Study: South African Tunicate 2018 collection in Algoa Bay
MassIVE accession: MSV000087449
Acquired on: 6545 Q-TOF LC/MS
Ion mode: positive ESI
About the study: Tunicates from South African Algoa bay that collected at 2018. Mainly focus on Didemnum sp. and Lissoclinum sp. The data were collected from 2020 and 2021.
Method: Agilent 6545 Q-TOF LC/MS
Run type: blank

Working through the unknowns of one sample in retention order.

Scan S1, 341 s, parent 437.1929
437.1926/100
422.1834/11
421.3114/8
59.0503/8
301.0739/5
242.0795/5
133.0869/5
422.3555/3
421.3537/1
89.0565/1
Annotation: Ion formula probably C24H30NaO6+. This scan alone may not settle the call.

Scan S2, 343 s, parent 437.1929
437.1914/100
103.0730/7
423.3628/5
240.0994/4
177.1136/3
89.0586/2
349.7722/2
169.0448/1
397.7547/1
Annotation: Ion formula probably C24H30NaO6+. This scan alone may not settle the call.

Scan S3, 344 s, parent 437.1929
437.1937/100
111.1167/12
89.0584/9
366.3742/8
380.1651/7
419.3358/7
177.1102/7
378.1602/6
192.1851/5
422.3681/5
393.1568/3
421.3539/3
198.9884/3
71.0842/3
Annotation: Ion formula probably C24H30NaO6+. This scan alone may not settle the call.

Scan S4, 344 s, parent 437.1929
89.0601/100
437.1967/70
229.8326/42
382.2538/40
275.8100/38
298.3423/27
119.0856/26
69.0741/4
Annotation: By mass alone: 119.0856 C9H11+, 89.0601 C4H9O2+. No confident formula. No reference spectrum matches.

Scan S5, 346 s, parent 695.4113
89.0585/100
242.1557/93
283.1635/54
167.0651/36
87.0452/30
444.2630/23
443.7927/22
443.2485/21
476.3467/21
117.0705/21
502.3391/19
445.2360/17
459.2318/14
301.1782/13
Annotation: Ion formula C39H60NaO9+; adduct and structure open. This scan alone may not settle the call.

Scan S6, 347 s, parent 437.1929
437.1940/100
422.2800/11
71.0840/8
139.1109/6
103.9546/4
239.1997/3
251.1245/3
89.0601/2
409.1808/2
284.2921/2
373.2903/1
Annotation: Ion formula probably C24H30NaO6+. This scan alone may not settle the call.

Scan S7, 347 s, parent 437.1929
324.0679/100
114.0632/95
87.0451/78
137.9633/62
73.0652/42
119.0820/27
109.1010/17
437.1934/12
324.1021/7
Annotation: Ion formula probably C24H30NaO6+. This scan alone may not settle the call. Some main peaks are unassigned, so the spectrum may be mixed.

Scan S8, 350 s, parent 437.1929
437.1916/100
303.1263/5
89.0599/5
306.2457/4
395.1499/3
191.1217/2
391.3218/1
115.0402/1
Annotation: Ion formula probably C24H30NaO6+. This scan alone may not settle the call.

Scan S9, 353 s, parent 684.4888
171.1371/100 (C10H19O2+)
57.0697/25 (C4H9+)
172.1409/17
173.1426/4
55.0533/4
543.4878/3
154.0857/2
235.0941/2
215.1627/2
Annotation: C34H70NO12+; most likely C34H66O12 as [M+NH4]+. No structure assigned.
Candidates for C34H66O12 [M+NH4]+, with the chance of each: CCCCCCCC(=O)OCCOCCOCCOCCOCCOCCOCCOCCOCCOC(=O)CCCCCCC 0.46; CCCCC(CC)C(=O)OCCOCCOCCOCCOCCOCCOCCOCCOCCOC(=O)C(CC)CCCC 0.09; CCCCCCCC(=O)OCCOCCOCCOCCOCCOCCOCCOCCOCCOC(=O)C(CC)CCCC 0.04; none of these 0.41

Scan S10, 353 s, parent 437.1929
437.1928/100 (C24H30NaO6+ precursor)
57.0704/27 (C4H9+)
103.0748/17 (C5H11O2+)
133.0817/14
423.1762/10 (C23H28NaO6+)
347.2917/8
421.2752/7
215.1215/5
277.0787/2
Annotation: Ion formula probably C24H30NaO6+. This scan alone may not settle the call.
Candidates for C24H30O6 [M+Na]+, with the chance of each: Eplerenone, COC(=O)C1CC2=CC(=O)CCC2(C)C23OC2CC2(C)C(CCC24CCC(=O)O4)C13 0.35; none of these 0.65

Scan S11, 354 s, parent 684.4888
171.1374/100 (C10H19O2+)
684.4833/47 (C34H70NO12+ precursor)
57.0695/27 (C4H9+)
608.3773/12
573.8408/7
303.2109/5 (C23H27+)
569.3099/5
172.1376/5
508.9429/4
573.8655/3
Annotation: C34H70NO12+; most likely C34H66O12 as [M+NH4]+. No structure assigned.
Candidates for C34H66O12 [M+NH4]+, with the chance of each: CCCCCCCC(=O)OCCOCCOCCOCCOCCOCCOCCOCCOCCOC(=O)CCCCCCC 0.46; CCCCC(CC)C(=O)OCCOCCOCCOCCOCCOCCOCCOCCOCCOC(=O)C(CC)CCCC 0.09; CCCCCCCC(=O)OCCOCCOCCOCCOCCOCCOCCOCCOCCOC(=O)C(CC)CCCC 0.04; none of these 0.41

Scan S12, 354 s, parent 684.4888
57.0696/100 (C4H9+)
171.1368/55
89.0590/18 (C4H9O2+)
172.1387/9
106.0647/7
127.1126/5 (C8H15O+)
73.8891/3
128.0418/2
149.0592/2
629.2155/2
400.3047/2
Annotation: C34H70NO12+; most likely C34H66O12 as [M+NH4]+. No structure assigned. This scan alone may not settle the call.
Candidates for C34H66O12 [M+NH4]+, with the chance of each: CCCCCCCC(=O)OCCOCCOCCOCCOCCOCCOCCOCCOCCOC(=O)CCCCCCC 0.33; CCCCC(CC)C(=O)OCCOCCOCCOCCOCCOCCOCCOCCOCCOC(=O)C(CC)CCCC 0.06; CCCCCCCC(=O)OCCOCCOCCOCCOCCOCCOCCOCCOCCOC(=O)C(CC)CCCC 0.03; none of these 0.58

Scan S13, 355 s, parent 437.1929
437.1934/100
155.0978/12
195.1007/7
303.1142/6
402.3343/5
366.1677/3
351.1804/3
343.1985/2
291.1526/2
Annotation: Ion formula probably C24H30NaO6+. This scan alone may not settle the call.

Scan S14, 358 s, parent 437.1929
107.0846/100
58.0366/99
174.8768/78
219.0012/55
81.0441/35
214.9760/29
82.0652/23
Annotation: Ion formula probably C24H30NaO6+. This scan alone may not settle the call. Some main peaks are unassigned, so the spectrum may be mixed.

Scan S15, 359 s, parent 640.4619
171.1374/100 (C10H19O2+)
57.0697/19 (C4H9+)
172.1401/17
173.1431/3
Annotation: C32H66NO11+; most likely C32H62O11 as [M+NH4]+. No structure assigned.
Candidates for C32H62O11 [M+NH4]+, with the chance of each: CCCCC(CC)C(=O)OCCOCCOCCOCCOCCOCCOCCOCCOC(=O)C(CC)CCCC 0.31; CCCCCCCC(=O)OCCOCCOCCOCCOCCOCCOCCOCCOC(=O)CCCCCCC 0.05; CCCCCCCC(=O)OCCOCCOCCOCCOCCOCCOCCOCCOC(=O)C(CC)CCCC 0.04; none of these 0.60

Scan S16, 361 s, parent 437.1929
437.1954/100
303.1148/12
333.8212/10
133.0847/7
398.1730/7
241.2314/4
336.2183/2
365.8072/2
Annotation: Ion formula probably C24H30NaO6+. This scan alone may not settle the call.

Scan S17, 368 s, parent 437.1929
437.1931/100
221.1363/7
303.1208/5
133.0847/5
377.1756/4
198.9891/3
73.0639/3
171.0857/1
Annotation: Ion formula probably C24H30NaO6+. This scan alone may not settle the call.

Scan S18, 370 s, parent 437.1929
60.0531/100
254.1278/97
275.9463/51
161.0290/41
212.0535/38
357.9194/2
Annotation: Ion formula probably C24H30NaO6+. This scan alone may not settle the call. Some main peaks are unassigned, so the spectrum may be mixed.

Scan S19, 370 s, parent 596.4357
171.1372/100 (C10H19O2+)
596.4355/57 (C30H62NO10+ precursor)
259.1884/16
172.1391/15
250.9001/13
133.0882/12
133.0650/11 (C9H9O+)
578.0697/6
57.0703/5 (C4H9+)
270.2779/3
Annotation: C30H62NO10+; most likely C30H58O10 as [M+NH4]+. No structure assigned.
Candidates for C30H58O10 [M+NH4]+, with the chance of each: CCCCC(CC)C(=O)OCCOCCOCCOCCOCCOCCOCCOC(=O)C(CC)CCCC 0.30; none of these 0.70

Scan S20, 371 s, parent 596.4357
171.1369/100 (C10H19O2+)
57.0702/25 (C4H9+)
172.1422/16
461.2315/16
58.0648/13
174.1275/12 (C12H16N+)
57.0323/9
368.3821/8
527.0195/8
384.1584/8
540.2635/7
103.0393/6 (C4H7O3+)
270.2823/5
517.2234/4
Annotation: C30H62NO10+; most likely C30H58O10 as [M+NH4]+. No structure assigned. This scan alone may not settle the call.
Candidates for C30H58O10 [M+NH4]+, with the chance of each: CCCCCCCC(=O)OCCOCCOCCOCCOCCOCCOCCOC(=O)CCCCCCC 0.42; CCCCCCCCCC(=O)OCCOCCOCCOCCOCCOCCOCCOC(=O)CCCCC 0.18; CCCCCCCC(=O)OCCOCCOCCOCCOCCOCCOCCOC(=O)C(CC)CCCC 0.03; none of these 0.37

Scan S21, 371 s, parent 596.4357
57.0697/100 (C4H9+)
171.1375/33 (C10H19O2+)
67.0547/11 (C5H7+)
132.0814/10
313.0313/10
109.1002/9 (C8H13+)
174.1257/8
173.1409/8
517.2181/8
58.0655/7
270.2761/7
256.9333/6
84.9595/5
121.0230/5
Annotation: Ion formula probably C30H62NO10+.
Candidates for C30H58O10 [M+NH4]+, with the chance of each: CCCCC(CC)C(=O)OCCOCCOCCOCCOCCOCCOCCOC(=O)C(CC)CCCC 0.30; CCCCCCCC(=O)OCCOCCOCCOCCOCCOCCOCCOC(=O)C(CC)CCCC 0.08; none of these 0.62

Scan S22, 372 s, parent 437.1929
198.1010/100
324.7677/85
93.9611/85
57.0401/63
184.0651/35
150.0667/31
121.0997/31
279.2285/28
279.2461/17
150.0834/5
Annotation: Ion formula probably C24H30NaO6+. This scan alone may not settle the call. Some main peaks are unassigned, so the spectrum may be mixed.

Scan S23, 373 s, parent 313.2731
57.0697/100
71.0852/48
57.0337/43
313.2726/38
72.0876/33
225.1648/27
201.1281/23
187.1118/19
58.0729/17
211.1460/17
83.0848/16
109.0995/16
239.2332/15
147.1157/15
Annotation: Ion formula C19H37O3+; adduct and structure open.

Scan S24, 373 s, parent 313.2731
57.0700/100 (C4H9+)
117.0668/22
57.0333/22 (C3H5O+)
93.0696/18 (C7H9+)
183.1138/17
95.0849/14 (C7H11+)
181.1002/14
169.1012/13
158.0718/13
67.0540/13 (C5H7+)
77.0376/13 (C6H5+)
55.0544/12 (C4H7+)
79.0540/11 (C6H7+)
69.0694/11 (C5H9+)
Annotation: Ion formula probably C19H37O3+.

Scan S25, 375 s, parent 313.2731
57.0701/100 (C4H9+)
57.0335/98 (C3H5O+)
55.0546/46 (C4H7+)
71.0844/43
117.0688/35 (C9H9+)
83.0844/24
81.0690/23 (C6H9+)
131.0845/22 (C10H11+)
85.1010/17 (C6H13+)
105.0689/17 (C8H9+)
103.0751/15 (C5H11O2+)
187.1089/14
110.0715/13
252.1459/12
Annotation: Ion formula C19H37O3+; adduct and structure open.

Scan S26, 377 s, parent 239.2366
57.0694/100 (C4H9+)
91.0529/25
69.0688/21
140.0560/16
95.0845/14 (C7H11+)
67.0534/13 (C5H7+)
171.1038/11
122.0875/9
199.1061/7
79.0544/7 (C6H7+)
55.0529/6
200.0929/5
69.0798/4
Annotation: C16H31O+; most likely C16H30O as [M+H]+. No structure assigned.
Candidates for C16H30O [M+H]+, with the chance of each: hexadec-11-enal, CCCCC=CCCCCCCCCCC=O 0.05; 2-hexadecenal, CCCCCCCCCCCCCC=CC=O 0.03; 9-hexadecenal, CCCCCCC=CCCCCCCCC=O 0.03; none of these 0.89

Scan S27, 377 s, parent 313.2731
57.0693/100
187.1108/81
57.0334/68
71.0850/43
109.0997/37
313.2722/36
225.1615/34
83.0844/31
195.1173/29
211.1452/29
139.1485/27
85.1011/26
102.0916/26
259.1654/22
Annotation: Ion formula C19H37O3+; adduct and structure open.

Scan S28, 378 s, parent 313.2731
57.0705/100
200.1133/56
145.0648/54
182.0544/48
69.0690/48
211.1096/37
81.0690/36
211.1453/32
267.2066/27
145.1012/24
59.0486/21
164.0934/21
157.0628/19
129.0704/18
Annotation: Ion formula probably C19H37O3+.

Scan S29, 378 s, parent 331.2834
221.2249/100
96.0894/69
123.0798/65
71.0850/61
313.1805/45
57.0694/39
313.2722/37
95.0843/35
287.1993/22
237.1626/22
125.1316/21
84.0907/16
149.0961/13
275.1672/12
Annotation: Ion formula probably C19H39O4+.
